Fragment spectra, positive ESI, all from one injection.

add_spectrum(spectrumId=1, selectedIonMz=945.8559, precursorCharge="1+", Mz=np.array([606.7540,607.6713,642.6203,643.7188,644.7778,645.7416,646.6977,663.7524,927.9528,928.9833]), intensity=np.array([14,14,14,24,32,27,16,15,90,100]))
Ion formula C59H113N2O6+; adduct and structure open. This ion alone may not settle the call. Observed at 71.9 min.

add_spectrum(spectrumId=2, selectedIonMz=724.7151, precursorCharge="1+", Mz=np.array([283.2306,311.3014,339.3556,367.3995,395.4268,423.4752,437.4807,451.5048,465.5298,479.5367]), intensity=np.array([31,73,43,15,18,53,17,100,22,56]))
Tentative composition C46H94NO4+. A better scan would help confirm this. Observed at 71.9 min.

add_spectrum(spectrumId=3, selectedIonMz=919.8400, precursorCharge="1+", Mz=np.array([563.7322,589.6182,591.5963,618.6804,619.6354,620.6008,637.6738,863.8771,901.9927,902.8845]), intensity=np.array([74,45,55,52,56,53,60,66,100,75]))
Tentative composition C57H111N2O6+. This ion alone may not settle the call. Observed at 71.9 min.

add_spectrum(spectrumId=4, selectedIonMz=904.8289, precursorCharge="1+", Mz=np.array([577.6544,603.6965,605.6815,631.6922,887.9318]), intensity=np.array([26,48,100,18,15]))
Tentative composition C57H110NO6+. Observed at 72.0 min.

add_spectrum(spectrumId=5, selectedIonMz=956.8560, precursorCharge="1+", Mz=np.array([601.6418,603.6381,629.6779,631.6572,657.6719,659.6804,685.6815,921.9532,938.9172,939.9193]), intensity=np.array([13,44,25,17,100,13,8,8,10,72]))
Tentative composition C61H112NO6+. What was isolated is the M+2 isotope of that ion. Observed at 72.0 min.

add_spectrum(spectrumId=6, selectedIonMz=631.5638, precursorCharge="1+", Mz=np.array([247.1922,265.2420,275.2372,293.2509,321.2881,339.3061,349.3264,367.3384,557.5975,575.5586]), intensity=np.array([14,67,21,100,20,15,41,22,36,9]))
Ion formula C41H75O4+; adduct and structure open. A better scan would help confirm this. Observed at 72.0 min.

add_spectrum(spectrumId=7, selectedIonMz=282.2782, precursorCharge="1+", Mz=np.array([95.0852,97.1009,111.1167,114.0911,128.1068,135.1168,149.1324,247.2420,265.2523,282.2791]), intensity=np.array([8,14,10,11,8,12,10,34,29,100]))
Tentatively the lipid FA 18:1 amide (C18H35NO, [M+H]+). Observed at 71.8 min.
Peak assignments: 282.2791: C18H36NO+ (precursor); 265.2523: C18H33O+; 247.2420: C18H31+; 149.1324: C11H17+; 135.1168: C10H15+; 128.1068: C7H14NO+; 114.0911: C6H12NO+; 111.1167: C8H15+; 97.1009: C7H13+; 95.0852: C7H11+

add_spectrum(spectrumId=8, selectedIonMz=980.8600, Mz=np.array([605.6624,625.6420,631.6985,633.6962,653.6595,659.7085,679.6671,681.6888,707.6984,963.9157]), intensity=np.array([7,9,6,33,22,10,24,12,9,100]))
Tentative composition C63H114NO6+. A better scan would help confirm this. Observed at 71.9 min.

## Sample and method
Source: Homo sapiens
MS platform: LTQ Orbitrap Velos
Preparation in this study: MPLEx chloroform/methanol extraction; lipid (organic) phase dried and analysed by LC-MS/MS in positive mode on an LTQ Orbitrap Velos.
Run details: method: lipidomics, positive mode; treatment: mock infection; time: 18 hours; material: Calu-3 2B4 cells
Data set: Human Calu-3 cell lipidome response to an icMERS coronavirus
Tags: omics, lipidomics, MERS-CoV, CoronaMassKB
